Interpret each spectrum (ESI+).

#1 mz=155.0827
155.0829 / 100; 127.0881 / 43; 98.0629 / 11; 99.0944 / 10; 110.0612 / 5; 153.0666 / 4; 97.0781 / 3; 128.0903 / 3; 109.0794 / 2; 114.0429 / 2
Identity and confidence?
Precursor loses CO to 127.0881, CH3NO to 110.0612. Elutes at 2.1 min.

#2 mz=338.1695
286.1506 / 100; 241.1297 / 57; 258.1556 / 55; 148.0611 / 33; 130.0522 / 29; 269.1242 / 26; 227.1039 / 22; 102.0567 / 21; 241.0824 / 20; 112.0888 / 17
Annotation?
Tentative composition C16H24N3O5+. The call may need more than this one scan. (p = 0.59). Elutes at 2.2 min.
Possible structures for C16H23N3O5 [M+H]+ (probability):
  Val-Gly-Tyr, CC(C)C(N)C(=O)NCC(=O)NC(Cc1ccc(O)cc1)C(=O)O, p=0.21
  something else, p=0.79
Assigned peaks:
  130.0522: C8H6N2+•
  227.1039: C13H13N3O+•
  241.0824: C10H13N2O5+
  241.1297: C12H19NO4+•
  269.1242: C13H19NO5+•
  286.1506: C13H22N2O5+•

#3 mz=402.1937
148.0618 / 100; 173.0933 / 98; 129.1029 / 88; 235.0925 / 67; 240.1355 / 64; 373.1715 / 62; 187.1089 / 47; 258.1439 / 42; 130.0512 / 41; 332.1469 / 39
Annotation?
Unknown. Elutes at 2.6 min.

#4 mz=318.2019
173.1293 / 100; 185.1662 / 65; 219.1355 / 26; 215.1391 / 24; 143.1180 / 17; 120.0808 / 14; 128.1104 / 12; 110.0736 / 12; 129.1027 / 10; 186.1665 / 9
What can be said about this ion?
The ion is C14H28N3O5+. A better scan would help confirm this. Elutes at 2.3 min.

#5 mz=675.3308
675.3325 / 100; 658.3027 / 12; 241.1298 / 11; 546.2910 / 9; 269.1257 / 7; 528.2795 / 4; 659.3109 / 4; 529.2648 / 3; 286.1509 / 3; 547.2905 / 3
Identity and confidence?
C27H47N8O12+; most likely C27H46N8O12 as [M+H]+. No structure assigned. Likely class: Polypeptides. (p = 0.88). Elutes at 2.1 min.
Possible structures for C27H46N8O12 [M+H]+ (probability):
  CC(C)CC(NC(=O)C(CCC(=O)O)NC(=O)C(N)CCCN=C(N)N)C(=O)NC(CCC(=O)O)C(=O)NC(CCC(=O)O)C(=O)O, p=0.16
  CCC(C)C(NC(=O)C(CCC(=O)O)NC(=O)C(N)CCCNC(=N)N)C(=O)NC(CCC(=O)O)C(=O)NC(CCC(=O)O)C(=O)O (in silico), p=0.05
  something else, p=0.79
Assigned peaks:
  269.1257: C12H13N8+
  286.1509: C11H20N5O4+
  547.2905: C19H43N6O12+
  658.3027: C27H44N7O12+
  659.3109: C27H45N7O12+•
  675.3325: C27H47N8O12+ (precursor)

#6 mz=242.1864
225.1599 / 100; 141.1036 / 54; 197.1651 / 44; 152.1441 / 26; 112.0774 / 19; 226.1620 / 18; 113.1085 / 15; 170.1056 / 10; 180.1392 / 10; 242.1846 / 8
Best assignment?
Tentative composition C12H24N3O2+. A better scan would help confirm this. (p = 0.85). Elutes at 2.4 min.
Possible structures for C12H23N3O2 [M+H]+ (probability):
  3-(4-aminobutyl)-6-(2-methylpropyl)piperazine-2,5-dione, CC(C)CC1NC(=O)C(CCCCN)NC1=O, p=0.29
  3-(4-aminobutyl)-6-[(2S)-butan-2-yl]piperazine-2,5-dione, CCC(C)C1NC(=O)C(CCCCN)NC1=O (in silico), p=0.07
  something else, p=0.64
Assigned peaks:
  197.1651: C11H21N2O+
  225.1599: C12H21N2O2+
  242.1846: C12H24N3O2+ (precursor)

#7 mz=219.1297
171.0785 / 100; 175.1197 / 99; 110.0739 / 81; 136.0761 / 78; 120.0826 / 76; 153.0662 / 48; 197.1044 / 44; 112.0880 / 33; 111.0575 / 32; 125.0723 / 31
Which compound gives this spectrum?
Unknown. Elutes at 2.4 min.

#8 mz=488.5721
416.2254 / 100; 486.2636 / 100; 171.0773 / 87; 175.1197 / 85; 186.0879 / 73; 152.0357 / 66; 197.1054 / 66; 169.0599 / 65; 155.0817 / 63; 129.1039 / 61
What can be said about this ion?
Low-mass fragments fit 169.0599 C7H9N2O3+. Elutes at 2.2 min.

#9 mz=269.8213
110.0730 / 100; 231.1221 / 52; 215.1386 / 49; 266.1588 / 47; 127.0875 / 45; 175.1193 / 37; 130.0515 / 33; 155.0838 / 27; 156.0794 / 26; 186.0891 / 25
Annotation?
No confident match or formula. Elutes at 2.1 min.

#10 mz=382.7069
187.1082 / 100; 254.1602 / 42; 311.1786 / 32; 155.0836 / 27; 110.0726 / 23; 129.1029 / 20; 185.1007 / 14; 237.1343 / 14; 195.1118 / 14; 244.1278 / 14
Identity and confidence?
Unassigned. Elutes at 2.0 min.

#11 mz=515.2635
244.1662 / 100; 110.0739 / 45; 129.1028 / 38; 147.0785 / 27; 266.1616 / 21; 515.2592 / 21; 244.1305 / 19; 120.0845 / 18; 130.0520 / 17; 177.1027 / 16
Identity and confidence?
Low-mass fragments fit 129.1028 C6H13N2O+. Elutes at 2.7 min.

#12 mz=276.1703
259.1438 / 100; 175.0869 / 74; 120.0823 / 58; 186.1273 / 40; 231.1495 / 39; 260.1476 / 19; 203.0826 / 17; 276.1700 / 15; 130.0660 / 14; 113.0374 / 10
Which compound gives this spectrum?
Precursor loses NH3 to 259.1438, CH3NO to 231.1495. Low-mass fragments fit 113.0374 C9H5+. Elutes at 2.7 min.

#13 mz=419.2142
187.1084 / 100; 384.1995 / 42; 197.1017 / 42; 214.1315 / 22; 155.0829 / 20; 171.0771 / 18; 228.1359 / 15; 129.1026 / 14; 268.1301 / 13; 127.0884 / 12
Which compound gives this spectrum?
Low-mass fragments fit 129.1026 C6H13N2O+. Elutes at 2.1 min.

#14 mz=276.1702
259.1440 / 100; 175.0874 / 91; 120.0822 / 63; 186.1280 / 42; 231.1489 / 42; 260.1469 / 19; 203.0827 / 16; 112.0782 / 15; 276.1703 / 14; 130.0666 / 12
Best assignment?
Precursor loses NH3 to 259.1440, CH3NO to 231.1489. Elutes at 2.7 min.

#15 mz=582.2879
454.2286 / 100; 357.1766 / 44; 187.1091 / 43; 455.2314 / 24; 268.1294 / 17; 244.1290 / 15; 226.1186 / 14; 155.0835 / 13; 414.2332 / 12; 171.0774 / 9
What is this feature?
C25H40N7O9+; most likely C25H39N7O9 as [M+H]+. No structure assigned. (p = 0.76). Elutes at 2.4 min.
Possible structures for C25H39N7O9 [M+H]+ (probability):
  CC(N)C(=O)NCC(=O)N1CCCC1C(=O)N1CC(O)CC1C(=O)NCC(=O)N1CCCC1C(=O)NC(C)C(=O)O (in silico), p=0.16
  something else, p=0.84
Assigned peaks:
  187.1091: C11H13N3+•
  226.1186: C10H16N3O3+
  357.1766: C15H25N4O6+
  414.2332: C18H32N5O6+
  454.2286: C20H32N5O7+

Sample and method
Organism: Cutibacterium acnes
MS platform: maXis
Preparation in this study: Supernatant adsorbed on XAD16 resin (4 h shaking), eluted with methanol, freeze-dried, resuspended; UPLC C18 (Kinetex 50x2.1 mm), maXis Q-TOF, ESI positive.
Strain: KPA171202
Material: culture supernatant XAD16 extract
Setting: anaerobic culture
Treatment: monoculture
Medium: BHI liquid medium
Method: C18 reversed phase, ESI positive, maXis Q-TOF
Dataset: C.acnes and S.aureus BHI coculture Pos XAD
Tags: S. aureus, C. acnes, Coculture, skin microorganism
